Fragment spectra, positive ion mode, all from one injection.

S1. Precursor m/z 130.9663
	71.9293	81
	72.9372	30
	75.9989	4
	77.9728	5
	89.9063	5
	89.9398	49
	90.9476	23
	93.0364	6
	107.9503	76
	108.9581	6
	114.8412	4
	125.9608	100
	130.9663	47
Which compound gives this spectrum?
Likely inorganic or metal-containing ion. (p = 0.80). RT 481 s.

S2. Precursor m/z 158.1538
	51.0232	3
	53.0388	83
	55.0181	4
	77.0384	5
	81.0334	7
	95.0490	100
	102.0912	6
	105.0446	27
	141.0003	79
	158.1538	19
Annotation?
Tentative composition C9H20NO+. Much of the strong signal is not assigned to this ion. RT 455 s.

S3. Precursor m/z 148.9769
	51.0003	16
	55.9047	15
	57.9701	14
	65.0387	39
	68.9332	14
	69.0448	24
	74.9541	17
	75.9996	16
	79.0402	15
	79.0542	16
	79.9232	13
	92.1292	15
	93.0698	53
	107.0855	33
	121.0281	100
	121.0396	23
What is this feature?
Losses from the precursor: H3PO4 to 51.0003. Formula: undetermined. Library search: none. RT 479 s.

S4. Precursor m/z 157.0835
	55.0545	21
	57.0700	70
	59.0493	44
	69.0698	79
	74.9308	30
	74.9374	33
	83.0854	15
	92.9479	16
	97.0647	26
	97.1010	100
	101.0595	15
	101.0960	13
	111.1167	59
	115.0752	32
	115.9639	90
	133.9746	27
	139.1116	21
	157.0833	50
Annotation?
Tentative composition C6H14NaO3+. This spectrum alone may not be enough to confirm it. Much of the strong signal is not assigned to this ion. RT 472 s.

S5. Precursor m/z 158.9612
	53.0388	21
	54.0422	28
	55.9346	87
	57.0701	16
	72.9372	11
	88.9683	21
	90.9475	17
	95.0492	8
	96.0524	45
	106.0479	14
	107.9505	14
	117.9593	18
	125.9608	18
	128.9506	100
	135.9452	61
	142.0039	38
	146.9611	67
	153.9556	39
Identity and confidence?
Likely inorganic or metal-containing ion. (p = 0.80). RT 472 s.

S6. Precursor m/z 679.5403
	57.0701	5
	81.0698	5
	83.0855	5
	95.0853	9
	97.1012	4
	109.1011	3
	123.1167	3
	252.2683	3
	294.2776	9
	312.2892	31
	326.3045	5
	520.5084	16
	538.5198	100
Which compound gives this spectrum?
Probably PE-Cer 34:0;O3, C36H75N2O7P, as [M+H]+. (p = 0.88). RT 458 s.
Peaks:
- 538.5198 = C34H68NO3+
- 520.5084 = C34H66NO2+
- 326.3045 = C20H40NO2+
- 312.2892 = C19H38NO2+
- 97.1012 = C7H13+
- 95.0853 = C7H11+
- 83.0855 = C6H11+
- 81.0698 = C6H9+
- 57.0701 = C4H9+

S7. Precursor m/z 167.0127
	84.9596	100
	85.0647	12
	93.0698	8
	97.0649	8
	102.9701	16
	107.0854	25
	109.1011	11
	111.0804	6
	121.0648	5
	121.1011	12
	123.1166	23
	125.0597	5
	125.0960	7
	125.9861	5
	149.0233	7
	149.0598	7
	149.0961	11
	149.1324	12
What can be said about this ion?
Reads as calcium adduct ion (CaC5H7N2O2+). (p = 0.54). RT 482 s.

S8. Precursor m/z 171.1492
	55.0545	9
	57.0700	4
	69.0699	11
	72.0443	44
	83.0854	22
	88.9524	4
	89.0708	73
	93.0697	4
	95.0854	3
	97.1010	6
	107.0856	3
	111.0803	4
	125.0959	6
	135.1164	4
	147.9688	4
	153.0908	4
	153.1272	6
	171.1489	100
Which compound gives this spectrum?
Tentatively 3-Cyclohexyl-1,1-dimethylurea, CN(C)C(=O)NC1CCCCC1 or a related isomer (C9H18N2O, [M+H]+). (p = 0.56). RT 465 s.
Peaks:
- 171.1489 = C9H19N2O+ (precursor)
- 125.0959 = C8H13O+
- 111.0803 = C7H11O+
- 107.0856 = C8H11+
- 97.1010 = C7H13+
- 95.0854 = C7H11+
- 93.0697 = C7H9+
- 89.0708 = C3H9N2O+
- 83.0854 = C6H11+
- 72.0443 = C3H6NO+
- 69.0699 = C5H9+
- 57.0700 = C4H9+
- 55.0545 = C4H7+
Structure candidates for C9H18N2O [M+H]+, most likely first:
- 30% 3-Cyclohexyl-1,1-dimethylurea, CN(C)C(=O)NC1CCCCC1
- 70% not listed

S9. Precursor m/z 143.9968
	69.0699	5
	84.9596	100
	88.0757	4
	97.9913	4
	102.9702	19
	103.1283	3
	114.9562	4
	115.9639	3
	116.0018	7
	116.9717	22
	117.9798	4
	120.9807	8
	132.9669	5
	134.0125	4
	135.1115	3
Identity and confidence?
Likely inorganic or metal-containing ion. (p = 0.80). RT 470 s.

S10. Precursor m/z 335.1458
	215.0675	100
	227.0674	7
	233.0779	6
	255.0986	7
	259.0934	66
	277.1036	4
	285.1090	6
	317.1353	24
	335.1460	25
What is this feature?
Losses from the precursor: H2O to 317.1353. Formula candidates: C16H24NaO6+ (68% of fragment height). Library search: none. RT 480 s.

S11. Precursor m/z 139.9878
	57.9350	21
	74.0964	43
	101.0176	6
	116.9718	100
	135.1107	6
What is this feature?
Likely inorganic or metal-containing ion. This scan alone may not settle the call. (p = 0.78). RT 470 s.

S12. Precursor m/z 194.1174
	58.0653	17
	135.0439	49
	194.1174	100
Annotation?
Tentatively (4-carboxyphenyl)methyl-trimethylazanium, C[N+](C)(C)Cc1ccc(C(=O)O)cc1 or a related isomer (C11H16NO2, [M]+). (p = 0.52). RT 468 s.
Peaks:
- 194.1174 = C11H16NO2+ (precursor)
- 135.0439 = C8H7O2+
- 58.0653 = C3H8N+
Structure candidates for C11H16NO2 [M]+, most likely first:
- 35% (4-carboxyphenyl)methyl-trimethylazanium, C[N+](C)(C)Cc1ccc(C(=O)O)cc1
- 6% (3-carboxyphenyl)methyl-trimethylazanium, C[N+](C)(C)Cc1cccc(C(=O)O)c1
- 59% not listed

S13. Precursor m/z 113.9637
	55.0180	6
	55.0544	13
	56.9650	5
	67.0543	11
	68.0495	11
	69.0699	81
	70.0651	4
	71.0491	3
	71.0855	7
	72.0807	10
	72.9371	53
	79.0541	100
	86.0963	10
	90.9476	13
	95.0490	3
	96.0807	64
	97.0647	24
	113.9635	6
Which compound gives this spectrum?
Reads as iron adduct ion (FeC2H4NO+). (p = 0.97). RT 460 s.

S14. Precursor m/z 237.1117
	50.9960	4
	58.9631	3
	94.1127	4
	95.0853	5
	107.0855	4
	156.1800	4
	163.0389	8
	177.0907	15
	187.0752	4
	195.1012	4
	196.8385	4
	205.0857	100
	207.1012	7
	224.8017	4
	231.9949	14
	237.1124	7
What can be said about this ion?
C13H17O4+; most likely C13H16O4 as [M+H]+. No structure assigned. (p = 0.84). RT 481 s.
Peaks:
- 237.1124 = C13H17O4+ (precursor)
- 207.1012 = C12H15O3+
- 205.0857 = C12H13O3+
- 195.1012 = C11H15O3+
- 187.0752 = C12H11O2+
- 177.0907 = C11H13O2+
- 163.0389 = C9H7O3+
- 95.0853 = C7H11+

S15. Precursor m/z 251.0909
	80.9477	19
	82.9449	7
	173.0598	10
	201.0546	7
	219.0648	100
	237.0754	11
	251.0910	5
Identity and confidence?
C13H15O5+; most likely C13H14O5 as [M+H]+. No structure assigned. (p = 0.73). RT 466 s.
Peaks:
- 251.0910 = C13H15O5+ (precursor)
- 237.0754 = C12H13O5+
- 219.0648 = C12H11O4+
- 201.0546 = C12H9O3+
- 173.0598 = C11H9O2+

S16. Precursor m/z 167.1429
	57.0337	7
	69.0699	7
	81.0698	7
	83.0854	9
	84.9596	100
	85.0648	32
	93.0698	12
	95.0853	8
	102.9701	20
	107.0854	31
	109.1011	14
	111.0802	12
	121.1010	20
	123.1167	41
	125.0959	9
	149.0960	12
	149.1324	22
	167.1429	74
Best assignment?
The ion is C11H19O+. (p = 1.00). RT 481 s.
Peaks:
- 167.1429 = C11H19O+ (precursor)
- 149.1324 = C11H17+
- 125.0959 = C8H13O+
- 123.1167 = C9H15+
- 121.1010 = C9H13+
- 111.0802 = C7H11O+
- 109.1011 = C8H13+
- 107.0854 = C8H11+
- 95.0853 = C7H11+
- 93.0698 = C7H9+
- 85.0648 = C5H9O+
- 83.0854 = C6H11+
- 81.0698 = C6H9+
- 69.0699 = C5H9+
- 57.0337 = C3H5O+
Structure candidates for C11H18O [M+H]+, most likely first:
- 24% 2,6,6-Trimethyl-1-cyclohexene-1-acetaldehyde, CC1=C(CC=O)C(C)(C)CCC1
- 76% not listed

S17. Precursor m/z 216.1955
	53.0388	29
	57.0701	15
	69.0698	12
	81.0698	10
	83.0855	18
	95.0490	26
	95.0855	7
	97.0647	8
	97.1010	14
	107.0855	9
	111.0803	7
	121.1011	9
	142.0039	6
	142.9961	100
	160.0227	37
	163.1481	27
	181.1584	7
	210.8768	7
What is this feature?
Tentative composition C12H26NO2+. (p = 0.52). RT 456 s.
Peaks:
- 181.1584 = C12H21O+
- 163.1481 = C12H19+
- 121.1011 = C9H13+
- 111.0803 = C7H11O+
- 107.0855 = C8H11+
- 97.1010 = C7H13+
- 97.0647 = C6H9O+
- 95.0855 = C7H11+
- 95.0490 = C6H7O+
- 83.0855 = C6H11+
- 81.0698 = C6H9+
- 69.0698 = C5H9+
- 57.0701 = C4H9+
- 53.0388 = C4H5+

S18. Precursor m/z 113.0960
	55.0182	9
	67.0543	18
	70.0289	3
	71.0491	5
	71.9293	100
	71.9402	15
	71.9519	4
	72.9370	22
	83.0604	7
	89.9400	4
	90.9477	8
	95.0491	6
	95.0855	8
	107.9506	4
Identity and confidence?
C7H13O+; most likely C7H12O as [M+H]+. No structure assigned. Much of the strong signal is not assigned to this ion. RT 478 s.

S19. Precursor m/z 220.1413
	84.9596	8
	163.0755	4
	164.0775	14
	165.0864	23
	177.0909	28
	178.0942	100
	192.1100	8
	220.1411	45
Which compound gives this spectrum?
The ion is C14H19O2+. What was isolated is the M+1 isotope of that ion. RT 459 s.

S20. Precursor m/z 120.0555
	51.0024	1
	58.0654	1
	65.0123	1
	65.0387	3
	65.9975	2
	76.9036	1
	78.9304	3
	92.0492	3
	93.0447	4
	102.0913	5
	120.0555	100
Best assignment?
C6H6N3+; most likely C6H5N3 as [M+H]+. No structure assigned. RT 464 s.

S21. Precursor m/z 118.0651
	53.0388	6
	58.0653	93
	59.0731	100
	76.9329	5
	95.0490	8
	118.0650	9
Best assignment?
The ion is C8H8N+. RT 462 s.

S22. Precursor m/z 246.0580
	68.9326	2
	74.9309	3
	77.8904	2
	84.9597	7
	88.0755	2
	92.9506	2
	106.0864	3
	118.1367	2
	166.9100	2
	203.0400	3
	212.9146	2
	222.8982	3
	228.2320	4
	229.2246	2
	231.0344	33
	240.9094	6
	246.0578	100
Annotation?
By mass alone: 106.0864 C4H12NO2+, 88.0755 C4H10NO+. Formula candidates: C13H12NO2S+ (34% of fragment height). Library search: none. RT 465 s.

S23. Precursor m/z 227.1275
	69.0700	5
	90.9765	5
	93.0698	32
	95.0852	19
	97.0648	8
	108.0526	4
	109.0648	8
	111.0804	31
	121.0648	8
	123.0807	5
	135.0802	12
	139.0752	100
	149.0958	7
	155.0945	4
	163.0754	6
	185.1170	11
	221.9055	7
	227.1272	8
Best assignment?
C12H19O4+; most likely C12H18O4 as [M+H]+. No structure assigned. (p = 0.79). RT 453 s.
Peaks:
- 227.1272 = C12H19O4+ (precursor)
- 185.1170 = C10H17O3+
- 163.0754 = C10H11O2+
- 149.0958 = C10H13O+
- 139.0752 = C8H11O2+
- 135.0802 = C9H11O+
- 123.0807 = C8H11O+
- 121.0648 = C8H9O+
- 111.0804 = C7H11O+
- 109.0648 = C7H9O+
- 97.0648 = C6H9O+
- 95.0852 = C7H11+
- 93.0698 = C7H9+
- 69.0700 = C5H9+

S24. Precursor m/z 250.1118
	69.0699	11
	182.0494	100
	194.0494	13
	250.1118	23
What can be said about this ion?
[M+H]+ of C11H15N5S; best candidate, uncertain: N-(3-methylbut-2-enyl)-2-methylsulfanyl-7H-purin-6-amine, CSc1nc(NCC=C(C)C)c2[nH]cnc2n1. (p = 0.62). RT 471 s.
Peaks:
- 250.1118 = C11H16N5S+ (precursor)
- 194.0494 = C7H8N5S+
- 182.0494 = C6H8N5S+
- 69.0699 = C5H9+
Structure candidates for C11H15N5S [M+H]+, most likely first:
- 62% N-(3-methylbut-2-enyl)-2-methylsulfanyl-7H-purin-6-amine, CSc1nc(NCC=C(C)C)c2[nH]cnc2n1
- 38% not listed

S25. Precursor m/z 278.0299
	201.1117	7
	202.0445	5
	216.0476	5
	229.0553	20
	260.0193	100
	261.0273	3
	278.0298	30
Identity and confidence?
Losses from the precursor: H2O to 260.0193. Formula candidates: C13H12NO2S2+ (71% of fragment height); C4H14N3O7P2+ (32% of fragment height); C12H8NO7+ (25% of fragment height). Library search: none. RT 462 s.

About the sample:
Organism: Bacteroides thetaiotaomicron
Sample: genotype: wild type; strain: VPI-5482; treatment: alkyne palmitic acid; method: positive mode, data-dependent MS2
Project: Labeled B. thetaiotaomicron sphingolipids and host systems
Accession: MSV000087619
